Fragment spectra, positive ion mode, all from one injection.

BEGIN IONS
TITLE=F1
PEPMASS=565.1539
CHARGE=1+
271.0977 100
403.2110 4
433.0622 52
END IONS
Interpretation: Tentative composition C26H29O14+. A better scan would help confirm this. Retention time: 45.6 min. Collision energy 35.
Structure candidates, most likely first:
- Apiin, O=c1cc(-c2ccc(O)cc2)oc2cc(OC3OC(CO)C(O)C(O)C3OC3OCC(O)(CO)C3O)cc(O)c12 as [M+H]+, p=21%
- Pelargonidin 3-lathyroside, OCC1OC(Oc2cc3c(O)cc(O)cc3[o+]c2-c2ccc(O)cc2)C(OC2OCC(O)C(O)C2O)C(O)C1O as [M]+, p=5%
- not listed, p=74%
Peak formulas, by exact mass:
- 271.0977 C16H15O4+
- 433.0622 C16H17O14+

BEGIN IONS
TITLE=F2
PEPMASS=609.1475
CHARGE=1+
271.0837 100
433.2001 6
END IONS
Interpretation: Tentative composition C27H29O16+. A better scan would help confirm this. Retention time: 42.0 min. Collision energy 35.

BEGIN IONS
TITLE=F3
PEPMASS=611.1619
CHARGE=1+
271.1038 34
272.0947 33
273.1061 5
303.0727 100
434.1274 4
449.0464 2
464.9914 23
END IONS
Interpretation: The ion is C27H31O16+. A better scan would help confirm this. Retention time: 42.0 min. Collision energy 35.

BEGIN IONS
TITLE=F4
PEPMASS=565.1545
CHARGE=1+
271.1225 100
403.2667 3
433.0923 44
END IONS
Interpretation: The ion is C26H29O14+. A better scan would help confirm this. Some main peaks are unassigned, so the spectrum may be mixed. Retention time: 45.5 min. Collision energy 35.

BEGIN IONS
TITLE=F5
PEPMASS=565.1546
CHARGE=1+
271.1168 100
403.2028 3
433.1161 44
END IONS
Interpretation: Tentatively Apiin, O=c1cc(-c2ccc(O)cc2)oc2cc(OC3OC(CO)C(O)C(O)C3OC3OCC(O)(CO)C3O)cc(O)c12 or a related isomer (C26H28O14, [M+H]+). A better scan would help confirm this. Retention time: 45.5 min. Collision energy 35.
Structure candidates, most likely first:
- Apiin, O=c1cc(-c2ccc(O)cc2)oc2cc(OC3OC(CO)C(O)C(O)C3OC3OCC(O)(CO)C3O)cc(O)c12 as [M+H]+, p=52%
- Pelargonidin 3-lathyroside, OCC1OC(Oc2cc3c(O)cc(O)cc3[o+]c2-c2ccc(O)cc2)C(OC2OCC(O)C(O)C2O)C(O)C1O as [M]+, p=5%
- not listed, p=43%
Peak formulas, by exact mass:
- 271.1168 C13H19O6+

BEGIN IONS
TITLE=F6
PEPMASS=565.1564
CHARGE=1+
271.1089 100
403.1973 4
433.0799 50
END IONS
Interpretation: Tentative composition C26H29O14+. A better scan would help confirm this. Some main peaks are unassigned, so the spectrum may be mixed. Retention time: 45.1 min. Collision energy 35.

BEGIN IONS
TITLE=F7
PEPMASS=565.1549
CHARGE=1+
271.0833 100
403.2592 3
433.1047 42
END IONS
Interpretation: The ion is C26H29O14+. A better scan would help confirm this. Retention time: 45.4 min. Collision energy 35.

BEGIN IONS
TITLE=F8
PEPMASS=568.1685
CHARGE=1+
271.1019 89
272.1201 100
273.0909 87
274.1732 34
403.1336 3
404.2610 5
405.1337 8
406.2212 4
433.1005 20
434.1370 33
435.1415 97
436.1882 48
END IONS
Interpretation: Candidate ion formulas, none certain: C29H27N3NaO8+ 0.38. Retention time: 45.3 min. Collision energy 35.

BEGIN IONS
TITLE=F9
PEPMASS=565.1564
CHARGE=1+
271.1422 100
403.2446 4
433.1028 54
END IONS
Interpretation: Tentative composition C26H29O14+. A better scan would help confirm this. Some main peaks are unassigned, so the spectrum may be mixed. Retention time: 45.1 min. Collision energy 35.

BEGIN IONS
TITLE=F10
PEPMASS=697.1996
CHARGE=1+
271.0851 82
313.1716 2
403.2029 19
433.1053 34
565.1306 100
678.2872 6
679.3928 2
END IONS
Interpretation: Tentative composition C31H37O18+. A better scan would help confirm this. Retention time: 43.2 min. Collision energy 35.

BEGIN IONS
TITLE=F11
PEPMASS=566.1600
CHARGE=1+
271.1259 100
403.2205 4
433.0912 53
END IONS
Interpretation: Tentative composition C26H29O14+. What was isolated is the M+1 isotope of that ion. Retention time: 45.5 min. Collision energy 35.

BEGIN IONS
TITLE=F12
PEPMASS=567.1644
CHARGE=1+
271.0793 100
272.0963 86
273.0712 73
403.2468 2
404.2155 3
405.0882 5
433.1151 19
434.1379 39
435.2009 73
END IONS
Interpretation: Tentative composition C26H29O14+. What was isolated is the M+2 isotope of that ion. Retention time: 45.5 min. Collision energy 35.

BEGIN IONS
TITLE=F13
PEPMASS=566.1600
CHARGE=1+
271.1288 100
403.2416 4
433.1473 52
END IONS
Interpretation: Tentative composition C26H29O14+. What was isolated is the M+1 isotope of that ion. Retention time: 45.1 min. Collision energy 35.

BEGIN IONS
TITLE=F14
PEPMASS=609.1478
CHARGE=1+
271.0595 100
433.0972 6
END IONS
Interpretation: Tentative composition C27H29O16+. A better scan would help confirm this. Retention time: 41.9 min. Collision energy 35.
Structure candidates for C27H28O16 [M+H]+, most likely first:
- O=C(O)C1OC(Oc2cc3oc(-c4ccccc4)cc(=O)c3c(O)c2OC2OC(CO)C(O)C(O)C2O)C(O)C(O)C1O, p=13%
- Apigenin 7-glucuronosyl-glucoside, O=C(O)C1OC(OCC2OC(Oc3cc(O)c4c(=O)cc(-c5ccc(O)cc5)oc4c3)C(O)C(O)C2O)C(O)C(O)C1O, p=5%
- O=C(OC1OC(CO)C(O)C(O)C1O)C1OC(Oc2cc(O)c3c(=O)cc(-c4ccc(O)cc4)oc3c2)C(O)C(O)C1O, p=5%
- not listed, p=77%
Peak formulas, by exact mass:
- 271.0595 C15H11O5+
- 433.0972 C17H21O13+

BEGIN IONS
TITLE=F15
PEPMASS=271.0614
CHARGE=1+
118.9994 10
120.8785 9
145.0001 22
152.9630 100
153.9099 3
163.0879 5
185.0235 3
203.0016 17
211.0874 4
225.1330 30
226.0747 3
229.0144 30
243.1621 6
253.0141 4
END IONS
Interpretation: Tentative composition C15H11O5+. May be an in-source fragment. Retention time: 45.3 min. Collision energy 35.

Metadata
Listed for the study as a whole: Petroselinum crispum, blank sample
Mass spectrometer: LTQ-FT (Thermo Fisher Scientific)
This injection: treatment: cultivation shelf grown; tissue: shoot; cultivar: Paramount
Title: LC-MS analysis of parsley
Accession: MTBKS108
